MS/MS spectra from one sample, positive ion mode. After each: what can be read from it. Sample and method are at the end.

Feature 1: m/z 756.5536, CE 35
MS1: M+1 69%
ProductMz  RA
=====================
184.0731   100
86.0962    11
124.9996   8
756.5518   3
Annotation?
C42H79NO8P+; most likely C42H78NO8P as [M+H]+. No structure assigned. Likely class: Glycerophospholipids. Estimated probability 0.93. Eluted at 1.2 min.
Annotated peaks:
  m/z 86.0962 C5H12N+
  m/z 124.9996 C2H6O4P+
  m/z 184.0731 C5H15NO4P+
  m/z 756.5518 C42H79NO8P+ (precursor)

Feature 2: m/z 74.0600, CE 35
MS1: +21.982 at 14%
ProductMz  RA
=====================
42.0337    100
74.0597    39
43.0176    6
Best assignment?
C3H8NO+; most likely C3H7NO as [M+H]+. No structure assigned. Estimated probability 0.98. Eluted at 1.2 min.
Candidates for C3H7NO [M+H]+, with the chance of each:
  methyl ethanimidate, COC(C)=N (0.24)
  Dimethylformamide, CN(C)C=O (0.20)
  other (0.56)
Annotated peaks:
  m/z 42.0337 C2H4N+ (loss of CH4O)
  m/z 43.0176 C2H3O+ (loss of CH5N)
  m/z 74.0597 C3H8NO+ (precursor)

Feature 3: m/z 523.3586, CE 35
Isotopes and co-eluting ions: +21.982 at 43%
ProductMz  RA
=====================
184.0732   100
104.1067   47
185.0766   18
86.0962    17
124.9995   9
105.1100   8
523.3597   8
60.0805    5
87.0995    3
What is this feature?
Composition C26H53NO7P+; not identified further. Likely class: Glycerophospholipids. What was isolated is the M+1 isotope of that ion. Estimated probability 0.98. Eluted at 1.2 min.

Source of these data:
Sample origin: Homo sapiens
Instrument: Thermo Orbitrap Fusion Lumos Tribrid
Time: day 28 after CAR T infusion
Treatment: CD19 CAR T cell therapy
Clinical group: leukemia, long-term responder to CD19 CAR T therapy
Material: bone marrow serum
Method: HILIC positive
Sample metadata: sample source: Bone marrow serum
Project: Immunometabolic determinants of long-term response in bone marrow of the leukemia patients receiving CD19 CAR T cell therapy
